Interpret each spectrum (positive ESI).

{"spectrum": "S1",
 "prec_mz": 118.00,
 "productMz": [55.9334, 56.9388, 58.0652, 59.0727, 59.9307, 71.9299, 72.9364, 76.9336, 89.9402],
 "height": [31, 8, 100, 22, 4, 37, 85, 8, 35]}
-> Likely inorganic or metal-containing ion. (p = 0.80). Retention time: 496 s.

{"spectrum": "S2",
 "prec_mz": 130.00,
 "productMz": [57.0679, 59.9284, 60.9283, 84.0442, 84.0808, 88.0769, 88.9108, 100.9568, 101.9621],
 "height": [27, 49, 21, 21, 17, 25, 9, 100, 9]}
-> Likely inorganic or metal-containing ion. (p = 0.80). Retention time: 497 s.

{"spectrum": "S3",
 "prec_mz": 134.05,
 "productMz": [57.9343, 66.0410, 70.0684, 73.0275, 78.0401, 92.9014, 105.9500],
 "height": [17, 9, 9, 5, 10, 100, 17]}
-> Likely inorganic or metal-containing ion. A better scan would help confirm this. (p = 0.78). Retention time: 495 s.

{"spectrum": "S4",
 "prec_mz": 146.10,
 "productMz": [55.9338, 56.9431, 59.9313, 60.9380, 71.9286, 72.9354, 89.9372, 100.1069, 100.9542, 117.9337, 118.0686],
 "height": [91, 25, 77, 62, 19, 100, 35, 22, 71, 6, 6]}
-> Likely inorganic or metal-containing ion. (p = 0.80). Retention time: 496 s.

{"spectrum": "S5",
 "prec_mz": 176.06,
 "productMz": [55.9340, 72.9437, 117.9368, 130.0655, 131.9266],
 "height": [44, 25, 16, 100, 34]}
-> Likely inorganic or metal-containing ion. A better scan would help confirm this. (p = 0.78). Retention time: 498 s.

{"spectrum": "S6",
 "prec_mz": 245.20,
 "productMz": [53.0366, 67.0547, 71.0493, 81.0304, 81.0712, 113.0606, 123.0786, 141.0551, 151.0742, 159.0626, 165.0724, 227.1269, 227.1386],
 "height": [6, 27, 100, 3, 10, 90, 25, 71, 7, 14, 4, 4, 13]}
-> Likely inorganic or metal-containing ion. A better scan would help confirm this. (p = 0.78). Retention time: 497 s.

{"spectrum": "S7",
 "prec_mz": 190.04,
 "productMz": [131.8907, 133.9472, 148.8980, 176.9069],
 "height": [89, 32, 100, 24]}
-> Likely inorganic or metal-containing ion. A better scan would help confirm this. (p = 0.78). Retention time: 498 s.

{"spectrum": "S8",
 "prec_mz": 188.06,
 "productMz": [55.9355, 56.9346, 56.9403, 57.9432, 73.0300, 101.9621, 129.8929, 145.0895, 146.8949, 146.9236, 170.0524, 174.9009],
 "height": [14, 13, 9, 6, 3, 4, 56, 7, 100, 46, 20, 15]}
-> Likely inorganic or metal-containing ion. A better scan would help confirm this. (p = 0.78). Retention time: 498 s.

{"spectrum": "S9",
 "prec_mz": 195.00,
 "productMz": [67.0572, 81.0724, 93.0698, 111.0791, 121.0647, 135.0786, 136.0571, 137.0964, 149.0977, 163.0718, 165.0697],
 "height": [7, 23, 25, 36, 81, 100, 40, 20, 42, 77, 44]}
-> No confident formula. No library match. Retention time: 497 s.

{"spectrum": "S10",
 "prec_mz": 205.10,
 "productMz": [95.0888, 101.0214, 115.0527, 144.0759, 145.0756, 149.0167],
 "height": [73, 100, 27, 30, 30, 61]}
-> Likely inorganic or metal-containing ion. A better scan would help confirm this. (p = 0.78). Retention time: 496 s.

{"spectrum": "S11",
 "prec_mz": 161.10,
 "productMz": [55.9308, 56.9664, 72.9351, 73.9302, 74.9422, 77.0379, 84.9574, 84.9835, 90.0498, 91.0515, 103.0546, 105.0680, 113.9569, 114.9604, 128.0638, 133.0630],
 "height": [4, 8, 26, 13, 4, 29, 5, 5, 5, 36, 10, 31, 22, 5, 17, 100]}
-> Likely inorganic or metal-containing ion. A better scan would help confirm this. (p = 0.78). Retention time: 496 s.

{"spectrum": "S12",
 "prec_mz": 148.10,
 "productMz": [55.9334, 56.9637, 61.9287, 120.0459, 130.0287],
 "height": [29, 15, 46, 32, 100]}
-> Likely inorganic or metal-containing ion. A better scan would help confirm this. (p = 0.78). Retention time: 496 s.

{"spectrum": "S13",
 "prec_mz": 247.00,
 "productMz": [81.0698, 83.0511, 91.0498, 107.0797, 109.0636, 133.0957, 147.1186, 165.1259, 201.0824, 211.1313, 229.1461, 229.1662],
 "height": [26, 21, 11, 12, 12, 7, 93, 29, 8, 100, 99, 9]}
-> Likely inorganic or metal-containing ion. A better scan would help confirm this. (p = 0.78). Retention time: 497 s.

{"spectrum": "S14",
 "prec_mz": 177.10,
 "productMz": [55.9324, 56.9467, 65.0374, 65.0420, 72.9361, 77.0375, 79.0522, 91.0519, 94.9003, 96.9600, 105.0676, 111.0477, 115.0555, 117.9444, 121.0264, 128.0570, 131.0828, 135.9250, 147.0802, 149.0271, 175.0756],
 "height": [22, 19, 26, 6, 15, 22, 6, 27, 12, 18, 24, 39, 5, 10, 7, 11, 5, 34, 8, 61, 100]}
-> Likely inorganic or metal-containing ion. A better scan would help confirm this. (p = 0.78). Retention time: 496 s.

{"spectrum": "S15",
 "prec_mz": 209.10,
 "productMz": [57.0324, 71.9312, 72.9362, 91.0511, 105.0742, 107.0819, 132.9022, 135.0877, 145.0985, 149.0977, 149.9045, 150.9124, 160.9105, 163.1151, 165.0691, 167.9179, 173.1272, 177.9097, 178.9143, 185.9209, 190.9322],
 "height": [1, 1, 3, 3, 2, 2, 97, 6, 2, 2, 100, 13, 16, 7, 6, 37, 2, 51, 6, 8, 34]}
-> Likely inorganic or metal-containing ion. (p = 0.80). Retention time: 497 s.

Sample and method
Sample origin: Mus musculus
Mass spectrometer: ABI Sciex 5600 TripleTOF
Sample metadata: genotype: Ahr heterozygous (Ahr+/-); treatment: none (chow diet); material: serum; chromatography: Reversed phase; ACQUITY UPLC BEH C18 (100 x 2.1mm,1.7um)
Data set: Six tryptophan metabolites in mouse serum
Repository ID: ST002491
